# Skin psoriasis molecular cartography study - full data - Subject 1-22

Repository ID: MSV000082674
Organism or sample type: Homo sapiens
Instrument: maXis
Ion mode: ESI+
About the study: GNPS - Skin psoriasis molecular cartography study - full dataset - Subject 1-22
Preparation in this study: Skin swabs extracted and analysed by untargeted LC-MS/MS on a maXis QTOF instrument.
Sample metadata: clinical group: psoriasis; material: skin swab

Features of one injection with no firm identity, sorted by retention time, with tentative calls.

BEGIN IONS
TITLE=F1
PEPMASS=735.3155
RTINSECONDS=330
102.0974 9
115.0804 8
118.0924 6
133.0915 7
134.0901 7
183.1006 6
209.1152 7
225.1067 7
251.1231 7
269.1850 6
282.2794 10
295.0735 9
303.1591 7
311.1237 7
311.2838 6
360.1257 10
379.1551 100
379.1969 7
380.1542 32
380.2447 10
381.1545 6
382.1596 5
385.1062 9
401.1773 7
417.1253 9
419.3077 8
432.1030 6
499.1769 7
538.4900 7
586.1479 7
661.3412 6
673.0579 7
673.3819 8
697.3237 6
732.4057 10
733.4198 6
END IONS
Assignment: Ion formula probably C42H48NaO10+. This ion alone may not settle the call.
Peak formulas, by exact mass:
m/z 499.1769 C30H27O7+
m/z 379.1969 C17H31O9+
m/z 311.1237 C17H20NaO4+
m/z 303.1591 C18H23O4+
m/z 209.1152 C10H18NaO3+
m/z 183.1006 C10H15O3+

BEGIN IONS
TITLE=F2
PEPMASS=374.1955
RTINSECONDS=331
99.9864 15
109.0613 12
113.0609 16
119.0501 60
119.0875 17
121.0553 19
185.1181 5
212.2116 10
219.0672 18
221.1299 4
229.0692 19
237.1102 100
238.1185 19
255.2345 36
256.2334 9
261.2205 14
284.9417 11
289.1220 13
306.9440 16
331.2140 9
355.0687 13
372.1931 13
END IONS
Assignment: Ion formula probably C21H28NO5+. This ion alone may not settle the call.

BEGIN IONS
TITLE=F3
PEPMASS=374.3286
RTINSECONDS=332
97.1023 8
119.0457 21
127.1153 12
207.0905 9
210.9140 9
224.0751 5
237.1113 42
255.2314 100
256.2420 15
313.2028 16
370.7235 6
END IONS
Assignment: Ion formula probably C21H44NO4+. A better scan would help confirm this.

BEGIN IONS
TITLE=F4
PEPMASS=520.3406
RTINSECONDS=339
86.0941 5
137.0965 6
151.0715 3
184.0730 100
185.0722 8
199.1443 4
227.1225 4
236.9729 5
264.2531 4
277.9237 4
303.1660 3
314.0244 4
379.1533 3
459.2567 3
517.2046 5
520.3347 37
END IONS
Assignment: Tentatively the lipid LPC 18:2 (C26H50NO7P, [M+H]+).
Peak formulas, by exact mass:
m/z 520.3347 precursor
m/z 184.0730 C5H15NO4P+
m/z 137.0965 C9H13O+

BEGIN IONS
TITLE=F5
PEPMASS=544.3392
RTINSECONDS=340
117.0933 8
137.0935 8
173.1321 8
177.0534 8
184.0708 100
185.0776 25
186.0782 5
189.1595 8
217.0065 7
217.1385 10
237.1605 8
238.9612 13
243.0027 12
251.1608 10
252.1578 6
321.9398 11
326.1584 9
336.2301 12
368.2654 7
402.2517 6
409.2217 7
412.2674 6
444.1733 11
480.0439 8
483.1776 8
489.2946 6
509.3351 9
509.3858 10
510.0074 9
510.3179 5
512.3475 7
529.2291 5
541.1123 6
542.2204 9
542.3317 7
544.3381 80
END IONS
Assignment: Ion C28H51NO7P+, likely [M+H]+ of C28H50NO7P; structure open.

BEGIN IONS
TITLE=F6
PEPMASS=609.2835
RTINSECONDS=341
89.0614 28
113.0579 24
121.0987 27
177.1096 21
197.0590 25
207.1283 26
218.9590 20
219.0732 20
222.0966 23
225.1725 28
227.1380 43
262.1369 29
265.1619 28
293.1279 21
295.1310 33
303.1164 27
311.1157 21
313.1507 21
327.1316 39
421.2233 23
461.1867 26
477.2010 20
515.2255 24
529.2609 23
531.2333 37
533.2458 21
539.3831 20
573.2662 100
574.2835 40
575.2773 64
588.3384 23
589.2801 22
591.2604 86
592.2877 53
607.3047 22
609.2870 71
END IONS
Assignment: Mass differences fit HF to 589.2801, C6H6 to 531.2333. Formula: undetermined. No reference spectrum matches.

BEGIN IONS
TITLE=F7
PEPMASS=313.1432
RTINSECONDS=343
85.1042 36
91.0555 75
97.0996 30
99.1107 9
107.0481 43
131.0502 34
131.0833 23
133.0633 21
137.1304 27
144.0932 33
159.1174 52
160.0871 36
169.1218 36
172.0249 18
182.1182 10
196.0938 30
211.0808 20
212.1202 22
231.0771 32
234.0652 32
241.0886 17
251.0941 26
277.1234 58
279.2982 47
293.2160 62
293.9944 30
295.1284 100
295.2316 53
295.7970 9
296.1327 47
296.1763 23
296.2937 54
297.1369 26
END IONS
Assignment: Ion C19H21O4+, likely [M+H]+ of C19H20O4; structure open.

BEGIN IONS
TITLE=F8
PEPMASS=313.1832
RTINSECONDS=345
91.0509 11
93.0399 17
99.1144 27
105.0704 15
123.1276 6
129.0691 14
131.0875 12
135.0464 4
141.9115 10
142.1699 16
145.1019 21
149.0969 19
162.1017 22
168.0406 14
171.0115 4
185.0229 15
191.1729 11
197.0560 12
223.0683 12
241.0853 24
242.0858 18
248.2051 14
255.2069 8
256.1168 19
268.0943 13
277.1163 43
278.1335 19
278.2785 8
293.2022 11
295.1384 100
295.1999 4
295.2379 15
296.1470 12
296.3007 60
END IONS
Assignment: Low-mass fragments fit 149.0969 C10H13O+, 105.0704 C8H9+. Formula: undetermined. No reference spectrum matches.

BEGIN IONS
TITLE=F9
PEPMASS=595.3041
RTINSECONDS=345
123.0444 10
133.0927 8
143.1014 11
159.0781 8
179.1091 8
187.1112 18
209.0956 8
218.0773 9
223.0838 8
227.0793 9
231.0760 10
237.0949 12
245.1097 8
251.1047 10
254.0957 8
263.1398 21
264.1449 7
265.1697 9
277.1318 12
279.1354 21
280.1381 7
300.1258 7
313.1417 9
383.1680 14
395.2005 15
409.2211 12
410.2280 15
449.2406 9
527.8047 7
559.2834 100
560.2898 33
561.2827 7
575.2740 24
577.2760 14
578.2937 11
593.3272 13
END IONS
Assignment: Ion formula probably C38H43O6+. A better scan would help confirm this.

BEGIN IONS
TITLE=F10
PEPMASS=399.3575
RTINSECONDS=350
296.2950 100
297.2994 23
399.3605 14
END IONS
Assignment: Likely pendecamaine, CCCCCCCCCCCCCCCC(=O)NCCC[N+](C)(C)CC(=O)[O-] or a close isomer (C23H46N2O3, [M+H]+). Likely class: Carboxylic acids and derivatives.
Peak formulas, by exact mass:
m/z 399.3605 precursor
m/z 296.2950 C19H38NO+
Chance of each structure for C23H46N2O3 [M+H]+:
pendecamaine, CCCCCCCCCCCCCCCC(=O)NCCC[N+](C)(C)CC(=O)[O-]: 80%
other: 20%

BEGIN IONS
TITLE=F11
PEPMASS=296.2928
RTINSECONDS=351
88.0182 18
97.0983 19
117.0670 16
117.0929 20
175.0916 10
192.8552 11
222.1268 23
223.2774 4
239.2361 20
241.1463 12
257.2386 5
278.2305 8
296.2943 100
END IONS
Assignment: Ion formula probably C19H38NO+. A better scan would help confirm this.

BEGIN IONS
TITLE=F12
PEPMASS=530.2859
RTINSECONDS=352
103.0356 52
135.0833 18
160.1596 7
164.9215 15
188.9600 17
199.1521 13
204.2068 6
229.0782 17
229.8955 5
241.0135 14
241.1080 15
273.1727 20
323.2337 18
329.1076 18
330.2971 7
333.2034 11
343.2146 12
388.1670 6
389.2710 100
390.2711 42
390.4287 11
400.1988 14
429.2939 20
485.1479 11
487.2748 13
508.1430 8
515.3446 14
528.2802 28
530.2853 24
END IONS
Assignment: Composition C26H45NO8P+; not identified further. A better scan would help confirm this.

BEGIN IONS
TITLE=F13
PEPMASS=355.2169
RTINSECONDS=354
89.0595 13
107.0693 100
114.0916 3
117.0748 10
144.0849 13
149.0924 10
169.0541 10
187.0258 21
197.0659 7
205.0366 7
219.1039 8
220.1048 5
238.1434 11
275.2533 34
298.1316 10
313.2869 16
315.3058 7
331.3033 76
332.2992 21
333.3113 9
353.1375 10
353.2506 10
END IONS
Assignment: Ion formula probably C16H35O6S+. A better scan would help confirm this.

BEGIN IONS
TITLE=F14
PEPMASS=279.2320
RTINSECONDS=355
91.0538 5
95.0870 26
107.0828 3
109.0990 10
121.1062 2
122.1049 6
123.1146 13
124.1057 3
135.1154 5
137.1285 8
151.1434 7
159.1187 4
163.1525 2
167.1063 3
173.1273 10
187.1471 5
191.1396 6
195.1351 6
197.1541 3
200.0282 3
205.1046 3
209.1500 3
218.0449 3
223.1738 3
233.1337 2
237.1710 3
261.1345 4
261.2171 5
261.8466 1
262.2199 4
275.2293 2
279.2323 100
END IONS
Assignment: Composition C18H31O2+; not identified further.

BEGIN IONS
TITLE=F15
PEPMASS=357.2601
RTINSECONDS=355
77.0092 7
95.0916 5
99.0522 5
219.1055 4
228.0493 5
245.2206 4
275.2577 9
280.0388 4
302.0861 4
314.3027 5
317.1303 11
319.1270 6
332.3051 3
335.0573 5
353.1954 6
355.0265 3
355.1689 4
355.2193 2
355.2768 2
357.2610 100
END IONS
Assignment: Composition C18H38NaO5+; not identified further. This ion alone may not settle the call.

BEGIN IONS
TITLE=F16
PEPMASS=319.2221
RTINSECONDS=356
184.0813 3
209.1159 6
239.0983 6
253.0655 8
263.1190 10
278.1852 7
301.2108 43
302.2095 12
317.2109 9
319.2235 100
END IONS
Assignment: Ion formula probably C18H32NaO3+. A better scan would help confirm this.
